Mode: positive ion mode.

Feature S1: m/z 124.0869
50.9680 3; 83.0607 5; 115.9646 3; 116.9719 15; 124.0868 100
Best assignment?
Ion formula probably C6H10N3+. Observed at 4.8 min.

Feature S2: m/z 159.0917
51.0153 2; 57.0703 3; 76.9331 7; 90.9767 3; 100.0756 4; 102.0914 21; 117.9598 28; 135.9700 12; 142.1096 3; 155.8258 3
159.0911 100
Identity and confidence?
Ion formula probably C10H11N2+. This ion alone may not settle the call. Observed at 5.8 min.

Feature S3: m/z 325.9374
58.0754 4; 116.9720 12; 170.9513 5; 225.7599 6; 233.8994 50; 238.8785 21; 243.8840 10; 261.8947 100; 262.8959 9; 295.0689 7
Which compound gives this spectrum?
Likely inorganic or metal-containing ion. Observed at 5.7 min.

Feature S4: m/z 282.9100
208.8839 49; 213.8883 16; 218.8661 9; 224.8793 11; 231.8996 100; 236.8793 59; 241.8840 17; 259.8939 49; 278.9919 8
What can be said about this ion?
Likely inorganic or metal-containing ion. Observed at 6.1 min.

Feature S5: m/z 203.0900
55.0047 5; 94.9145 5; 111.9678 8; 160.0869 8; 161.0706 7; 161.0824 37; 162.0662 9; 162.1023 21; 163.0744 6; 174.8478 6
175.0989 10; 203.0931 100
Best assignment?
Formula: undetermined. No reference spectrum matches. Observed at 5.7 min.

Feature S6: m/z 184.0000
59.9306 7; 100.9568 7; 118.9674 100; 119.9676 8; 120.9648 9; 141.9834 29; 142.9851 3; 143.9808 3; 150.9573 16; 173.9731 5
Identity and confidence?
Likely inorganic or metal-containing ion. Observed at 5.3 min.

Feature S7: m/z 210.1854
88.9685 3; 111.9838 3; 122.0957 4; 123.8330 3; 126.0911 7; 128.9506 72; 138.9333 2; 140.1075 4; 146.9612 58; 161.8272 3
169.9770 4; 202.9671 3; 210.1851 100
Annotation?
Likely inorganic or metal-containing ion. Observed at 2.3 min.

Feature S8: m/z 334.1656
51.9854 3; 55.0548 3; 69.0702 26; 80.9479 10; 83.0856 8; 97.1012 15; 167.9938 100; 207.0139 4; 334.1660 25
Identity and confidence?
C19H28NS2+; most likely C19H27NS2 as [M+H]+. No structure assigned. Observed at 5.9 min.
Peak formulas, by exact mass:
  334.1660 = C19H28NS2+ precursor
  167.9938 = C7H6NS2+ loss of C12H22
  97.1012 = C7H13+
  83.0856 = C6H11+
  69.0702 = C5H9+

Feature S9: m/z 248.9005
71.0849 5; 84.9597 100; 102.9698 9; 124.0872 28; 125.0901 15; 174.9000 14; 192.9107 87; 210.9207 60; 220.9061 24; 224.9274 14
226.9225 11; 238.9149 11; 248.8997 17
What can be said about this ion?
Likely inorganic or metal-containing ion. Observed at 6.3 min.

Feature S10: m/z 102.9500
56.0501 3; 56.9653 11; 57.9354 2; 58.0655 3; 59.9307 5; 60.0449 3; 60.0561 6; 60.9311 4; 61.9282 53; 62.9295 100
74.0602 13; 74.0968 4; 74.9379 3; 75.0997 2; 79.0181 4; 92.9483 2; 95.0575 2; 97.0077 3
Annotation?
Likely inorganic or metal-containing ion. Observed at 6.0 min.

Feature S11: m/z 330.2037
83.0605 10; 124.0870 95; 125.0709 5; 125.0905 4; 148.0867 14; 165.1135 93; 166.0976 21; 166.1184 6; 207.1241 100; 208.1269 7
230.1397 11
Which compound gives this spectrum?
Ion formula probably C16H24N7O+. This ion alone may not settle the call. Observed at 5.9 min.
Peak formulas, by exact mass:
  230.1397 = C12H16N5+ loss of C4H8N2O
  207.1241 = C10H15N4O+ loss of C6H9N3
  166.0976 = C8H12N3O+ loss of C8H12N4
  165.1135 = C8H13N4+ loss of C8H11N3O
  148.0867 = C8H10N3+ loss of C8H14N4O
  125.0709 = C6H9N2O+
  124.0870 = C6H10N3+
  83.0605 = C4H7N2+

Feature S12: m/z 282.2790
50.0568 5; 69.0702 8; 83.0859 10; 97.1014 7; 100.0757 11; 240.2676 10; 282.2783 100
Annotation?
C18H36NO+; most likely C18H35NO as [M+H]+. No structure assigned. Observed at 2.4 min.
Peak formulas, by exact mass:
  282.2783 = C18H36NO+ precursor
  240.2676 = C16H34N+ loss of C2H2O
  100.0757 = C5H10NO+ loss of C13H26
  97.1014 = C7H13+ loss of C11H23NO
  83.0859 = C6H11+ loss of C12H25NO
  69.0702 = C5H9+

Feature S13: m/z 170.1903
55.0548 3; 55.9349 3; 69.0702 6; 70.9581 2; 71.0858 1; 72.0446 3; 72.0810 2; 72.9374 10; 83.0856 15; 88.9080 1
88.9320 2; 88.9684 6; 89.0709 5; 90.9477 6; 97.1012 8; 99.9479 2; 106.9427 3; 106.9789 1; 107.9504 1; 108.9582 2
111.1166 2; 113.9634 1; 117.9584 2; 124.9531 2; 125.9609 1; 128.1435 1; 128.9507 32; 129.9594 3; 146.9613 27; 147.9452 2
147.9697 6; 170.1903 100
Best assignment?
Composition C11H24N+; not identified further. Observed at 2.7 min.

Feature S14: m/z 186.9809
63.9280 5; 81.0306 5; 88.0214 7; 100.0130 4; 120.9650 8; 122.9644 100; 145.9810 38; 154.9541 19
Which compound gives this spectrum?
Likely inorganic or metal-containing ion. Observed at 3.9 min.

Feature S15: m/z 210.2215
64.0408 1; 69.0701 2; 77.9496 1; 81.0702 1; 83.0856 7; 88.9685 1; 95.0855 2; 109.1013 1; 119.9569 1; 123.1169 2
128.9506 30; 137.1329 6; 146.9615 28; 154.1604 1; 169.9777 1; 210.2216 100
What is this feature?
Composition C14H28N+; not identified further. This ion alone may not settle the call. Observed at 2.7 min.

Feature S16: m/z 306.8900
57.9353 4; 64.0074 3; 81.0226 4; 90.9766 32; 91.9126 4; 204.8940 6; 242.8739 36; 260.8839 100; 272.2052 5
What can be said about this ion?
Likely inorganic or metal-containing ion. Observed at 6.0 min.

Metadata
MS platform: Q Exactive
Method: C18 positive mode Q Exactive
Run type: blank
Dataset: ONR Primary - Human-Plasma
Keywords: GNPS, metabolomics, sleep, humans
Accession: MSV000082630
